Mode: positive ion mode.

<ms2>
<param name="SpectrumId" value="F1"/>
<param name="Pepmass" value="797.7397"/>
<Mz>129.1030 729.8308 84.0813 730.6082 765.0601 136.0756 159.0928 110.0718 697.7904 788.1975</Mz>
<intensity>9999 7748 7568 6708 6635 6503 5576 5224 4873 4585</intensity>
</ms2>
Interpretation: No formula scored well. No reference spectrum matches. The spectrum may be mixed. RT 536 s. Collision energy 15.

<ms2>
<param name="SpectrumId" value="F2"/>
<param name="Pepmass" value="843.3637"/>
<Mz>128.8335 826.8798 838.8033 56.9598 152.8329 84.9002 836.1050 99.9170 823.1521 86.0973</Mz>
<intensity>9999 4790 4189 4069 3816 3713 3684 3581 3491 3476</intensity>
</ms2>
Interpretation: No formula scored well. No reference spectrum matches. The spectrum may be mixed. RT 538 s. Collision energy 15.

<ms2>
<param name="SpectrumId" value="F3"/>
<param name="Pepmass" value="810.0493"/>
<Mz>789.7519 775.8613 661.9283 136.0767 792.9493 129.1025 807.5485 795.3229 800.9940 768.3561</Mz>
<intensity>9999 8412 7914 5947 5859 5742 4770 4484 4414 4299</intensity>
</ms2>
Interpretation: No formula scored well. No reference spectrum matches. The spectrum may be mixed. RT 543 s. Collision energy 15.

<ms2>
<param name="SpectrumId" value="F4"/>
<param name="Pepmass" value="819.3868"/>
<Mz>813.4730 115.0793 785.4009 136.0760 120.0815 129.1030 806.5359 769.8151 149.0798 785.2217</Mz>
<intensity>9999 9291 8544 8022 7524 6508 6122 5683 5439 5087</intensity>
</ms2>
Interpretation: Neutral losses: H2S to 785.4009. No formula scored well. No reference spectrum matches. The spectrum may be mixed. RT 560 s. Collision energy 15.

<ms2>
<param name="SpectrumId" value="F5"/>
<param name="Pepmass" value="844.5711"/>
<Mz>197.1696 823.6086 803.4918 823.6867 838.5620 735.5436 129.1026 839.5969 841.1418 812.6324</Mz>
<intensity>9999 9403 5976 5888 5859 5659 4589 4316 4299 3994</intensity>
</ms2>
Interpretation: No formula scored well. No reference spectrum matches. The spectrum may be mixed. RT 562 s. Collision energy 15.

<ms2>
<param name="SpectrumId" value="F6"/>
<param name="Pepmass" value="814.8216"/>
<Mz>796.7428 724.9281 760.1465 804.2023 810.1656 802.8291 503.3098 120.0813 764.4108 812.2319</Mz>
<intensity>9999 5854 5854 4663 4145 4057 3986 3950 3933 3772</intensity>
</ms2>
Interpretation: No formula scored well. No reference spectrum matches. The spectrum may be mixed. RT 572 s. Collision energy 15.

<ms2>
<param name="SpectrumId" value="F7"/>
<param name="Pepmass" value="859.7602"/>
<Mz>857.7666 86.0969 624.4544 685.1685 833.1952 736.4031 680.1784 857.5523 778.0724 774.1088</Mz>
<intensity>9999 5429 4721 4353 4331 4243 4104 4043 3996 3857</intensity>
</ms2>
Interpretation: No formula scored well. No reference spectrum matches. The spectrum may be mixed. RT 576 s. Collision energy 15.

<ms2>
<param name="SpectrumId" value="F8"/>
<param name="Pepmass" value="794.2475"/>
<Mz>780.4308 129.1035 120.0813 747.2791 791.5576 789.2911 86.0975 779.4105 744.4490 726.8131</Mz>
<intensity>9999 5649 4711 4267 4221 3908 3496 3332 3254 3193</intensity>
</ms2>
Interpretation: No formula scored well. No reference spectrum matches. The spectrum may be mixed. RT 579 s. Collision energy 15.

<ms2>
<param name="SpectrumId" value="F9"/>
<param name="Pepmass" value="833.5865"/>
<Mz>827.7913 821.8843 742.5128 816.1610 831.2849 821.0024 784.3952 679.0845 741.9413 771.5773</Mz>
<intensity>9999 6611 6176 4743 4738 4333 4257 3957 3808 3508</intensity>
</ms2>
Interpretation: No formula scored well. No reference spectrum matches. The spectrum may be mixed. RT 581 s. Collision energy 15.

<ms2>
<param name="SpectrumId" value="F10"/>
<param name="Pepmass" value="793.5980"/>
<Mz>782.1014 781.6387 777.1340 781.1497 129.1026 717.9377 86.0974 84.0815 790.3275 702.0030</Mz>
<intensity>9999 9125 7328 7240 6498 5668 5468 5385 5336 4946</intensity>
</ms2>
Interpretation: No formula scored well. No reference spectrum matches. The spectrum may be mixed. RT 585 s. Collision energy 15.

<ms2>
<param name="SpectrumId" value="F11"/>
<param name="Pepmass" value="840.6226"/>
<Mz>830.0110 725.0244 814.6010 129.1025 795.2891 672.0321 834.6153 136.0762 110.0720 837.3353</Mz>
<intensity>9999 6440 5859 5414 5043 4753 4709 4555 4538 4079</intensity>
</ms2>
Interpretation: No formula scored well. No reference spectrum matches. The spectrum may be mixed. RT 586 s. Collision energy 15.

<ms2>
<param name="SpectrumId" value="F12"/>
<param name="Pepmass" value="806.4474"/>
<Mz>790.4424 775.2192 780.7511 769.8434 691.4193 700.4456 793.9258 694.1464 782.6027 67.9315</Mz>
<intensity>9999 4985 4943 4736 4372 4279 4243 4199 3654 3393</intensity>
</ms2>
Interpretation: No formula scored well. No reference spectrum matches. The spectrum may be mixed. RT 589 s. Collision energy 15.

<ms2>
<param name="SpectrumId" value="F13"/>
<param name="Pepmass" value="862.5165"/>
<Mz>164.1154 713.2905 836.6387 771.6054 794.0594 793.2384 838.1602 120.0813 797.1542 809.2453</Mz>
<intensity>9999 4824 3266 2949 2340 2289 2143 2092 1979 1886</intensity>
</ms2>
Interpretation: No formula scored well. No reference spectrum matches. The spectrum may be mixed. RT 591 s. Collision energy 15.

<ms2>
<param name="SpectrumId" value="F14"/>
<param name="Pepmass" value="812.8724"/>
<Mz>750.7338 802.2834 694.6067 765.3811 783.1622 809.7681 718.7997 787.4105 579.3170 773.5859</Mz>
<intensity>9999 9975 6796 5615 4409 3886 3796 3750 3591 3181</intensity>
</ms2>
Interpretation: No formula scored well. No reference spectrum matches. The spectrum may be mixed. RT 591 s. Collision energy 15.

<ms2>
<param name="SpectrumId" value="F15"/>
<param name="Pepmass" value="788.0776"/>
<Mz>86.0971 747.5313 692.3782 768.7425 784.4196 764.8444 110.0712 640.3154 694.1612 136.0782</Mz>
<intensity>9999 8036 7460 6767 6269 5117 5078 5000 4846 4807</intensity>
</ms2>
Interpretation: No formula scored well. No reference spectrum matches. The spectrum may be mixed. RT 599 s. Collision energy 15.

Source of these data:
MS platform: Waters SYNAPT G2-S
